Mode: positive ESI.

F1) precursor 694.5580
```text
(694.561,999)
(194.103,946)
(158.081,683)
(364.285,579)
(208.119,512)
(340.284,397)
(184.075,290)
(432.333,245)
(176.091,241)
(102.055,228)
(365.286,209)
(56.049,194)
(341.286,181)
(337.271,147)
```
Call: Low-mass fragments fit 158.081 C7H12NO3+, 102.055 C4H8NO2+, 56.049 C3H6N+. No formula scored well. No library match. RT = 1743 s

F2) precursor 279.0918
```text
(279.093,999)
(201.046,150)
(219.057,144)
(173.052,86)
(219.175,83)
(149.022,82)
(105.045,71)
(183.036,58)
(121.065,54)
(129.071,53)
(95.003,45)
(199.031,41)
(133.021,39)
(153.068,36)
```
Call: Neutral losses: C6H6 to 201.046. Peaks explained: 201.046 C12H10OP+, 199.031 C12H8OP+. Triphenylphosphine oxide, O=P(c1ccccc1)(c1ccccc1)c1ccccc1; C18H15OP, [M+H]+. No standard was run. RT = 1744 s

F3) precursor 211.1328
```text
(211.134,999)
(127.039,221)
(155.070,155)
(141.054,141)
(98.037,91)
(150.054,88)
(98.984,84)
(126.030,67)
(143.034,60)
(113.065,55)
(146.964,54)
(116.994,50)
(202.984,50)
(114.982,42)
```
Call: Neutral losses: C4H8 to 155.070. Ion formula probably C12H19O3+. A better scan would help confirm this. RT = 1758 s

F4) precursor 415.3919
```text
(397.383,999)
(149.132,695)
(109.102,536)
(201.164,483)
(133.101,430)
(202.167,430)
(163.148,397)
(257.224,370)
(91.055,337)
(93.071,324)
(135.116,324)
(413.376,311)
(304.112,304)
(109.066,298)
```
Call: Neutral losses: H2O to 397.383. Main product ions: 397.383 C29H49+, 201.164 C15H21+, 149.132 C11H17+, 109.102 C8H13+. Composition C29H51O+; not identified further. RT = 1762 s

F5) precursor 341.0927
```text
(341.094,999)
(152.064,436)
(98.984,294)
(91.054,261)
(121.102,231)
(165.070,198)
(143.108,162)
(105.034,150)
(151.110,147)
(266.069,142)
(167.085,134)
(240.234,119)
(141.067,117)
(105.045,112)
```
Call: Assigned ions: 167.085 C13H11+, 165.070 C13H9+, 121.102 C9H13+, 105.034 C7H5O+, 98.984 H4O4P+, 91.054 C7H7+. Ion formula probably C19H18O4P+. RT = 1773 s

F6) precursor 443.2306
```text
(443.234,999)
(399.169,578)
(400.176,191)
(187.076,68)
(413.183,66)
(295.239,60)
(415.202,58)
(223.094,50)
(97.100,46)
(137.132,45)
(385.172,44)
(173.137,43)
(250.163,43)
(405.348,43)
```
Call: Neutral losses: C2H4 to 415.202. Peaks explained: 415.202 C26H27N2O3+, 187.076 C12H11O2+, 137.132 C10H17+. Ion formula probably C28H31N2O3+. RT = 1774 s

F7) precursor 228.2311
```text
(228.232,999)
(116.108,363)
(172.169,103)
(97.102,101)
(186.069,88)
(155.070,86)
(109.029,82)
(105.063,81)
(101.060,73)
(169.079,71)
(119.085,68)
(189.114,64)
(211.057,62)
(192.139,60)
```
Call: Neutral losses: C4H8 to 172.169. No formula scored well. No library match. RT = 1784 s

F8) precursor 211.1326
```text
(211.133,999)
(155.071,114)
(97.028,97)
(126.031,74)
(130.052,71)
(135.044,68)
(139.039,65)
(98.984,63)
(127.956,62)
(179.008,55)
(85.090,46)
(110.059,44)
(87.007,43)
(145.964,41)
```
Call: Neutral losses: C4H8 to 155.071. Assigned ions: 155.071 C8H11O3+, 139.039 C7H7O3+, 97.028 C5H5O2+. Ion formula probably C12H19O3+. RT = 1785 s

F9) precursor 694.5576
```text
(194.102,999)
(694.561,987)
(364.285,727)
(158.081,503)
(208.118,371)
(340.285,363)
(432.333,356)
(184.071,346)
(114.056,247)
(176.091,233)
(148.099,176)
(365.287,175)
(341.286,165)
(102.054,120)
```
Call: Low-mass fragments fit 158.081 C7H12NO3+. No formula scored well. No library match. RT = 1788 s

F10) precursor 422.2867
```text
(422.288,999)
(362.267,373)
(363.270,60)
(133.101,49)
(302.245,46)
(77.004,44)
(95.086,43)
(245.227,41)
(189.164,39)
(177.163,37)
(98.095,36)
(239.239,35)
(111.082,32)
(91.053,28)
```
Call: Neutral losses: C2H4O2 to 362.267. Main product ions: 362.267 C20H37NNaO3+, 302.245 C18H33NNaO+, 133.101 C10H13+. Ion formula probably C22H41NNaO5+. Estimated probability 0.85. RT = 1804 s

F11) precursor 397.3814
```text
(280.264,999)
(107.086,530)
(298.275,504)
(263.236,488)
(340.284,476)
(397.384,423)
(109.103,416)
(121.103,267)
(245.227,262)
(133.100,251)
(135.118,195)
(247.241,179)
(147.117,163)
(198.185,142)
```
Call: Low-mass fragments fit 147.117 C11H15+, 107.086 C8H11+. No formula scored well. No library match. RT = 1808 s

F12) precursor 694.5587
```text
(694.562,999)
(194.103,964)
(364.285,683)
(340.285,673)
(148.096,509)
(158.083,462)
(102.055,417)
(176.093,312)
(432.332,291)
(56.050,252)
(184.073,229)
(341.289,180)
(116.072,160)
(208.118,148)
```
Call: Low-mass fragments fit 102.055 C4H8NO2+, 56.050 C3H6N+. No formula scored well. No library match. RT = 1808 s

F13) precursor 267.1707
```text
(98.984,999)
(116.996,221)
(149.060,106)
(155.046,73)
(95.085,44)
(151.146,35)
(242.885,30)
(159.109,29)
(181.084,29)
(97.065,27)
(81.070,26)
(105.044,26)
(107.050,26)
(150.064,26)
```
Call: Ranked ion formulas (unconfirmed): C12H28O4P+ (score 0.33, explains 45%). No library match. RT = 1809 s

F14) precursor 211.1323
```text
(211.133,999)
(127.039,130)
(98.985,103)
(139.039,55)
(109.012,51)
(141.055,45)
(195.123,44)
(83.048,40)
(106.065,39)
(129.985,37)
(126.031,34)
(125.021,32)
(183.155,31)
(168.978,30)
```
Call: Peaks explained: 139.039 C7H7O3+, 127.039 C6H7O3+. Composition C12H19O3+; not identified further. RT = 1815 s

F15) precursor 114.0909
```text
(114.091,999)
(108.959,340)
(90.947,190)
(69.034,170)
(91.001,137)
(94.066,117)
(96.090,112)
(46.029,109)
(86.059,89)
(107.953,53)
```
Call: Neutral losses: C2H7N to 69.034, C5H8 to 46.029. Assigned ions: 69.034 C4H5O+, 46.029 CH4NO+. C6H12NO+; most likely C6H11NO as [M+H]+. No structure assigned. RT = 1818 s

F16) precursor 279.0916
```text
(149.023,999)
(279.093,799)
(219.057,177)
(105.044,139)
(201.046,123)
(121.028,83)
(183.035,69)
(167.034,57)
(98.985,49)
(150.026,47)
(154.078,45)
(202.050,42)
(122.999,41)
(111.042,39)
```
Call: Neutral losses: C6H6 to 201.046. Ion formula probably C18H16OP+. A better scan would help confirm this. Some main peaks are unassigned, so the spectrum may be mixed. RT = 1825 s

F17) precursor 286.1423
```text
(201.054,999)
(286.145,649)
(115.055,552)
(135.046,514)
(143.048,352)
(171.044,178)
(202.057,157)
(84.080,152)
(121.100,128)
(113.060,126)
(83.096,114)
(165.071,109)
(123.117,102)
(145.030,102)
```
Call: Main product ions: 201.054 C12H9O3+, 171.044 C11H7O2+, 115.055 C9H7+, 84.080 C5H10N+. [M+H]+ of C17H19NO3; best candidate, uncertain: Piperine, O=C(C=CC=Cc1ccc2c(c1)OCO2)N1CCCCC1. Class: Benzodioxoles. Estimated probability 0.56. RT = 1825 s.
Candidates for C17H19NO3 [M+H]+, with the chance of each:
Piperine, O=C(C=CC=Cc1ccc2c(c1)OCO2)N1CCCCC1: 0.56
not listed: 0.44

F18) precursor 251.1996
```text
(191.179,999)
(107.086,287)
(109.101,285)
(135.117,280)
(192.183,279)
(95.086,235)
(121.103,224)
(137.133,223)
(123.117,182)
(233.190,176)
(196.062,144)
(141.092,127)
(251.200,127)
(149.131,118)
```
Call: Neutral losses: H2O to 233.190, C2H4O2 to 191.179. Peaks explained: 191.179 C14H23+, 135.117 C10H15+, 109.101 C8H13+, 107.086 C8H11+. [M+H]+ of C16H26O2, probably Sclareolide, CC1(C)CCCC2(C)C1CCC1(C)OC(=O)CC12. Estimated probability 0.70. RT = 1827 s.
Candidates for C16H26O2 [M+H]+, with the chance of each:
Sclareolide, CC1(C)CCCC2(C)C1CCC1(C)OC(=O)CC12: 0.70
CC1CCC2C(C)(C)CCCC23CC(=O)OC13C: 0.04
CC1CC2C(C)(C)CCCC2(C)C2CC(=O)OC12: 0.04
CC1CCCC2(C)C1CCC(C)C21CCC(=O)O1: 0.03
not listed: 0.19

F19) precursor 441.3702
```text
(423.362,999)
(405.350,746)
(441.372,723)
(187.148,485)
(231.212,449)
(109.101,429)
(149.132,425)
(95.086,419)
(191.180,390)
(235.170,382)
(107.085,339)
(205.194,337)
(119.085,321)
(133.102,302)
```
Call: Neutral losses: H2O to 423.362, 2 H2O to 405.350. Fragments: 423.362 C30H47O+, 231.212 C17H27+, 187.148 C14H19+, 149.132 C11H17+, 109.101 C8H13+, 95.086 C7H11+. C30H49O2+; most likely C30H48O2 as [M+H]+. No structure assigned. Class: Prenol lipids. Estimated probability 0.83. RT = 1838 s

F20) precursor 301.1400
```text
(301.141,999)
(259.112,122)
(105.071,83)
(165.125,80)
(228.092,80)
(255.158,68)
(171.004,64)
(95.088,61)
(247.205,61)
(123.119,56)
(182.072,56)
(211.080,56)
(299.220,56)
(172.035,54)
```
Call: Peaks explained: 165.125 C9H18NaO+, 105.071 C8H9+. Ion formula probably C16H22NaO4+. RT = 1841 s

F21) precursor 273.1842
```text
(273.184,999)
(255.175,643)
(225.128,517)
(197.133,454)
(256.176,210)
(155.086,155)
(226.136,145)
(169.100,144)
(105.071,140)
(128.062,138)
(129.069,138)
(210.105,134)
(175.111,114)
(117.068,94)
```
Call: Neutral losses: H2O to 255.175. Peaks explained: 255.175 C18H23O+, 225.128 C16H17O+, 197.133 C15H17+, 155.086 C12H11+. [M+H]+ of C18H24O2; best candidate, uncertain: Galaxolidone, CC1COC(=O)c2cc3c(cc21)C(C)(C)C(C)C3(C)C. Estimated probability 0.54. RT = 1846 s.
Candidates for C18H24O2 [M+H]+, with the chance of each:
Galaxolidone, CC1COC(=O)c2cc3c(cc21)C(C)(C)C(C)C3(C)C: 0.54
not listed: 0.46

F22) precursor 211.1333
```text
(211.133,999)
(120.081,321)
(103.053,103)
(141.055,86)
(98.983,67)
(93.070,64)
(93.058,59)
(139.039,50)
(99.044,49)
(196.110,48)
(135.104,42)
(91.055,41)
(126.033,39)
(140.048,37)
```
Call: Low-mass fragments fit 139.039 C7H7O3+, 99.044 C5H7O2+, 93.070 C7H9+. No formula scored well. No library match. RT = 1854 s

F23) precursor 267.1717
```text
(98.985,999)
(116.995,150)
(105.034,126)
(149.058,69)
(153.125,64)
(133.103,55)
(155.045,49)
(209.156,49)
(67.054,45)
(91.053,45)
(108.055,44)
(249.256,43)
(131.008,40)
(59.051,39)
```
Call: C12H28O4P+; most likely C12H27O4P as [M+H]+. No structure assigned. Class: Organic phosphoric acids and derivatives. Estimated probability 0.86. RT = 1859 s.
Candidates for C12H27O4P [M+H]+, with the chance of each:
Tributyl phosphate, CCCCOP(=O)(OCCCC)OCCCC: 0.32
Triisobutyl phosphate, CC(C)COP(=O)(OCC(C)C)OCC(C)C: 0.08
not listed: 0.60

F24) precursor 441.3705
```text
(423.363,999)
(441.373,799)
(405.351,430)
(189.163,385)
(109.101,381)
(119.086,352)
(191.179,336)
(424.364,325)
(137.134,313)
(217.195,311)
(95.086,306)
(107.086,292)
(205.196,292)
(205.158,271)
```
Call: Neutral losses: H2O to 423.363, 2 H2O to 405.351. Fragment formulas: 423.363 C30H47O+, 405.351 C30H45+, 189.163 C14H21+, 109.101 C8H13+. C30H49O2+; most likely C30H48O2 as [M+H]+. No structure assigned. Class: Prenol lipids. Estimated probability 0.83. RT = 1863 s.
Candidates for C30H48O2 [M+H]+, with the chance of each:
Soyaspongenol C, CC1(C)C=CC2(C)CCC3(C)C(=CCC4C5(C)CCC(O)C(C)(CO)C5CCC43C)C2C1: 0.04
Daturaolone, CC1(C)CCC2(C)CCC3(C)C(=CCC4C5(C)CCC(=O)C(C)(C)C5C(O)CC43C)C2C1: 0.04
CC1(C)CCC2(C)CCC3(C)C(=CC=C4C5(C)CC(O)C(O)C(C)(C)C5CCC43C)C2C1: 0.03
not listed: 0.89

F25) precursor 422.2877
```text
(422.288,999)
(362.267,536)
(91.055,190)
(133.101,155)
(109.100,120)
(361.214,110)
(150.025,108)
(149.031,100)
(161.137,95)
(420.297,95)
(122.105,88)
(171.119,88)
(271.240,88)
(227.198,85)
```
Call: Ion formula probably C22H41NNaO5+. This ion alone may not settle the call. RT = 1876 s

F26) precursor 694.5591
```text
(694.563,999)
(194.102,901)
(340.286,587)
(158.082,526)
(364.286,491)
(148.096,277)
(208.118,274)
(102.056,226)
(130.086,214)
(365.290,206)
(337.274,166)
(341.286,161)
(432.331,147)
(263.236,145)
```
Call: Ranked ion formulas (unconfirmed): C41H76NO7+ (score 0.90, explains 69%). Top candidate: [M+H]+ of C41H75NO7. Under C41H76NO7+: assigned ions: 340.286 C20H38NO3+, 194.102 C7H16NO5+, 158.082 C7H12NO3+. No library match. RT = 1880 s

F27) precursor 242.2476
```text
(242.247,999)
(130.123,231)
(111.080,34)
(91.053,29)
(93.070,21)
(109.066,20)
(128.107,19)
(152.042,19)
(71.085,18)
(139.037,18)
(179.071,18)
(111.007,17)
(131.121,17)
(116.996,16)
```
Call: C15H32NO+; most likely C15H31NO as [M+H]+. No structure assigned. A better scan would help confirm this. Estimated probability 0.75. RT = 1889 s.
Candidates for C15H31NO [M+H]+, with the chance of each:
N-octylheptanamide, CCCCCCCCNC(=O)CCCCCC: 0.28
N-(6-methylheptyl)heptanamide, CCCCCCC(=O)NCCCCCC(C)C: 0.10
not listed: 0.62

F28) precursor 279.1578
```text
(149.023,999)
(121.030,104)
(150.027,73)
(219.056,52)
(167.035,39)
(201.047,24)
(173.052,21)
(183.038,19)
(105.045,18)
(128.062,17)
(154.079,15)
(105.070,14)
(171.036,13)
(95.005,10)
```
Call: C16H23O4+; most likely C16H22O4 as [M+H]+. No structure assigned. Class: Benzene and substituted derivatives. Estimated probability 0.83. RT = 1891 s.
Candidates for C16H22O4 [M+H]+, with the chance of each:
Octyl hydrogen phthalate, CCCCCCCCOC(=O)c1ccccc1C(=O)O: 0.29
Diisobutyl phthalate, CC(C)COC(=O)c1ccccc1C(=O)OCC(C)C: 0.09
Dibutyl phthalate, CCCCOC(=O)c1ccccc1C(=O)OCCCC: 0.06
not listed: 0.56

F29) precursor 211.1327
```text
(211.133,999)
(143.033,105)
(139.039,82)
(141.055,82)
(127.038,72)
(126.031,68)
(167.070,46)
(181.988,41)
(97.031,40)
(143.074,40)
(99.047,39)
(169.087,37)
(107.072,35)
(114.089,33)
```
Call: Neutral losses: C3H6 to 169.087. Ion formula probably C12H19O3+. A better scan would help confirm this. RT = 1893 s

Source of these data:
Organism: Stereospermum acuminatissimum
Study design: Dereplication of iridoid-type compounds in an extract of Stereospermum acuminatissimum using GNPS molecular networking.
Project: extraction of irridoids from stereospermum genus.
